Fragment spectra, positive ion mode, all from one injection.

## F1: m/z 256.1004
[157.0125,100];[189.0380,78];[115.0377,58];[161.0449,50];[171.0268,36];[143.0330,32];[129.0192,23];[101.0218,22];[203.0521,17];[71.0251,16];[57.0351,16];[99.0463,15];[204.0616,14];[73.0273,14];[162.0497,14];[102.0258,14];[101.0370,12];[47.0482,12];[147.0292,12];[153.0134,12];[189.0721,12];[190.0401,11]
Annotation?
Fragments: 189.0380 C7H9O6+, 161.0449 C6H9O5+, 157.0125 C6H5O5+, 115.0377 C5H7O3+. Best ion formula, uncertain: C8H18NO8+. Observed at 1.9 min.
Candidates for C8H14O8 [M+NH4]+, with the chance of each: mucic acid dimethyl ester, COC(=O)C(O)C(O)C(O)C(O)C(=O)OC (0.14); something else (0.86)

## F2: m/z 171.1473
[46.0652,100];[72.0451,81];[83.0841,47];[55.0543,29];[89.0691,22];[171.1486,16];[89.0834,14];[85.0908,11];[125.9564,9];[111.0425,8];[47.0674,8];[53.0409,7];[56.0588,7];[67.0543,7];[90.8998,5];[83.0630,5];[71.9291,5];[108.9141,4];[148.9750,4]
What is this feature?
C9H19N2O+; most likely C9H18N2O as [M+H]+. No structure assigned. Likely class: Organic carbonic acids and derivatives. This scan alone may not settle the call. Observed at 8.7 min.
Candidates for C9H18N2O [M+H]+, with the chance of each: 3-Cyclohexyl-1,1-dimethylurea, CN(C)C(=O)NC1CCCCC1 (0.35); something else (0.65)

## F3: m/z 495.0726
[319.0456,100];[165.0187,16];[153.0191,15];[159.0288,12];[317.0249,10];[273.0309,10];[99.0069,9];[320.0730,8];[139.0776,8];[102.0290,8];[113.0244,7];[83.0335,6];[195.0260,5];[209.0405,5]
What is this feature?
Fragments: 319.0456 C15H11O8+, 165.0187 C8H5O4+, 159.0288 C6H7O5+, 153.0191 C7H5O4+, 113.0244 C5H5O3+, 99.0069 C4H3O3+. Best ion formula, uncertain: C21H19O14+. Likely class: Flavonoids. Observed at 5.7 min.
Candidates for C21H18O14 [M+H]+, with the chance of each: Myricetin 3-glucuronide, O=C(O)C1OC(Oc2c(-c3cc(O)c(O)c(O)c3)oc3cc(O)cc(O)c3c2=O)C(O)C(O)C1O (0.11); Hibifolin, O=C(O)C1OC(Oc2c(O)cc(O)c3c(=O)c(O)c(-c4ccc(O)c(O)c4)oc23)C(O)C(O)C1O (0.04); something else (0.85)

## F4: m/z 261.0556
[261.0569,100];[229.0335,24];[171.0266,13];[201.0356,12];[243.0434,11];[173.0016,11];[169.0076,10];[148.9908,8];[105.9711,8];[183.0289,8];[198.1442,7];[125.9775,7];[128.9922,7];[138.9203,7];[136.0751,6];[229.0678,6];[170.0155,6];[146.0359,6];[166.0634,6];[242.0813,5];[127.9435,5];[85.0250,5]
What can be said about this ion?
Precursor loses C2H4O2 to 201.0356, C6H8O6 to 85.0250. Observed at 1.3 min.

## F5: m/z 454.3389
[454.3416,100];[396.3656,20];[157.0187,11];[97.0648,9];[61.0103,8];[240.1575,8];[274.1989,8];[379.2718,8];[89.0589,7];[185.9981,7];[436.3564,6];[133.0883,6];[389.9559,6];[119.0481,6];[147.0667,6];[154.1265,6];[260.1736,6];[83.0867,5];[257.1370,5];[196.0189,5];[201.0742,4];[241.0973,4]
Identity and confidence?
By mass alone: 89.0589 C4H9O2+, 83.0867 C6H11+. Observed at 26.4 min.

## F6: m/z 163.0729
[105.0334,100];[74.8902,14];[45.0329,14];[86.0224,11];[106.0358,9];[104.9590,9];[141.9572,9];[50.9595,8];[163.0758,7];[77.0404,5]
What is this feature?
By mass alone: 45.0329 C2H5O+. Observed at 19.5 min.

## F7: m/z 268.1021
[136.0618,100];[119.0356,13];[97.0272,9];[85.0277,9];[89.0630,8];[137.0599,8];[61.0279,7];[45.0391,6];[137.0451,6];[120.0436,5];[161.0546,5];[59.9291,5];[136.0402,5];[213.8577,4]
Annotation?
Main product ions: 137.0451 C5H5N4O+, 136.0618 C5H6N5+, 120.0436 C7H6NO+, 119.0356 C5H3N4+, 85.0277 C4H5O2+, 61.0279 C2H5O2+. Likely Adenosine, Nc1ncnc2c1ncn2C1OC(CO)C(O)C1O (C10H13N5O4, [M+H]+). Observed at 2.2 min.
Candidates for C10H13N5O4 [M+H]+, with the chance of each: Adenosine, Nc1ncnc2c1ncn2C1OC(CO)C(O)C1O (0.74); something else (0.26)

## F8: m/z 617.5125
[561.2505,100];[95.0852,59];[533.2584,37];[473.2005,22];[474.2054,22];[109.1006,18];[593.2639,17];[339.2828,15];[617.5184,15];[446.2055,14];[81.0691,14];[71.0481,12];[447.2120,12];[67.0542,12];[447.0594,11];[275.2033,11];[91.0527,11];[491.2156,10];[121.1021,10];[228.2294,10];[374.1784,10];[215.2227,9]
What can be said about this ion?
By mass alone: 121.1021 C9H13+, 109.1006 C8H13+, 95.0852 C7H11+, 67.0542 C5H7+. Observed at 25.3 min.

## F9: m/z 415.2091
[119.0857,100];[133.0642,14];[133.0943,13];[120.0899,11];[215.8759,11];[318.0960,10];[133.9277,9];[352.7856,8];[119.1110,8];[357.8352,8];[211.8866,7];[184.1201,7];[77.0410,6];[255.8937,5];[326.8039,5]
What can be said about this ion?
Peaks explained: 133.0642 C9H9O+, 119.0857 C9H11+. Best ion formula, uncertain: C24H31O6+. Observed at 16.0 min.
Candidates for C24H30O6 [M+H]+, with the chance of each: Austinoneol, C=C1C2(C)CC3=C(C)C4(C=CC(=O)OC4(C)C)CCC3(C)C1(C(=O)OC)C(=O)C2O (0.11); something else (0.89)

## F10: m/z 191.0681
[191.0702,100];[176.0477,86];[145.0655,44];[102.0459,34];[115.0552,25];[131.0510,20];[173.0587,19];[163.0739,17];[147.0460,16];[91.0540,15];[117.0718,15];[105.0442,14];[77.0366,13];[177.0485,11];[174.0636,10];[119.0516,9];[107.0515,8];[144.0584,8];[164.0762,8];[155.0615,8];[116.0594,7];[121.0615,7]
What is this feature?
Best ion formula, uncertain: C11H11O3+. This scan alone may not settle the call. Observed at 4.2 min.

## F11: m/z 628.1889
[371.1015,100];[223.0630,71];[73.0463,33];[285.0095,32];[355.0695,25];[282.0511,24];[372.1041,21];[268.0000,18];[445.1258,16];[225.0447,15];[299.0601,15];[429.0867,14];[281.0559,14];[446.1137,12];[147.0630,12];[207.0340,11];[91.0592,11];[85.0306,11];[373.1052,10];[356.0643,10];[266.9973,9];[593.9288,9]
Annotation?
Main product ions: 445.1258 C26H21O7+, 355.0695 C8H19O15+, 299.0601 C9H15O11+, 285.0095 C7H9O12+. Best ion formula, uncertain: C27H34NO16+. Observed at 26.8 min.

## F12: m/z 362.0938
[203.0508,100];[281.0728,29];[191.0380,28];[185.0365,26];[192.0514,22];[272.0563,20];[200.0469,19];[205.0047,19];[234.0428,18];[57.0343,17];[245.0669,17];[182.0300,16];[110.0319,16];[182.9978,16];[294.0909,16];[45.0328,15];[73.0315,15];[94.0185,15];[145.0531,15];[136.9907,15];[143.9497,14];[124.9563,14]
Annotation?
Precursor loses C6H12O6 to 182.0300. By mass alone: 57.0343 C3H5O+, 45.0328 C2H5O+. Observed at 1.3 min.

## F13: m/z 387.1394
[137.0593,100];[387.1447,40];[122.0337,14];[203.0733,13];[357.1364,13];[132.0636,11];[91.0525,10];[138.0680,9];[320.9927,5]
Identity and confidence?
Best ion formula, uncertain: C21H23O7+. This scan alone may not settle the call. Observed at 6.4 min.

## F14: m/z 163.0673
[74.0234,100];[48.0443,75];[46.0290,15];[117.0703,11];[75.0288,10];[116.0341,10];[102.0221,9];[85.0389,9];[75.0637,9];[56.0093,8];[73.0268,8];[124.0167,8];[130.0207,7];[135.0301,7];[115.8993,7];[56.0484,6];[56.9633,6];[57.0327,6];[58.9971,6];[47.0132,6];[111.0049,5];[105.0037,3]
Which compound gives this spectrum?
Unknown. Observed at 1.3 min.

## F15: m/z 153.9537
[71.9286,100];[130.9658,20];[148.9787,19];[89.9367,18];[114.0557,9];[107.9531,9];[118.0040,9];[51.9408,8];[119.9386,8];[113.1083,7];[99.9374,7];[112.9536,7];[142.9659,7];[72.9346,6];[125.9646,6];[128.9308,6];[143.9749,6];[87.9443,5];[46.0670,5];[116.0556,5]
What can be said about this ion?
Likely inorganic or metal-containing ion. Observed at 27.8 min.

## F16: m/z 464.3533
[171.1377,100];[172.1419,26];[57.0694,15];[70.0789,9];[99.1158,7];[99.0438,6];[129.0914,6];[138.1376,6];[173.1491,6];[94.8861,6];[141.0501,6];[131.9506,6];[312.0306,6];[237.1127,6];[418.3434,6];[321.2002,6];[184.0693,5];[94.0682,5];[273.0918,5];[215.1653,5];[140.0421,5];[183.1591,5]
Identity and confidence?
Likely Tetraethylene glycol di(2-ethylhexanoate), CCCCC(CC)C(=O)OCCOCCOCCOCCOC(=O)C(CC)CCCC (C24H46O7, [M+NH4]+). This scan alone may not settle the call. Observed at 24.1 min.
Candidates for C24H46O7 [M+NH4]+, with the chance of each: Tetraethylene glycol di(2-ethylhexanoate), CCCCC(CC)C(=O)OCCOCCOCCOCCOC(=O)C(CC)CCCC (0.70); something else (0.30)

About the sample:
Source: Nepenthes x ventrata
Instrument: Bruker Daltonics maXis series
Preparation in this study: Tissue powder extracted with MeOH:ammonium acetate buffer (polar) or MTBE:MeOH:water (lipid); UPLC-ESI-qTOF (Bruker maXis), positive mode, data-dependent MS/MS; polar extracts injected concentrated and 1:10 diluted.
Sample: time: 72 h; extract: polar (methanol buffer); treatment: untreated (no prey); method: diluted 1:10 injection, positive mode; material: leaf blade
Project: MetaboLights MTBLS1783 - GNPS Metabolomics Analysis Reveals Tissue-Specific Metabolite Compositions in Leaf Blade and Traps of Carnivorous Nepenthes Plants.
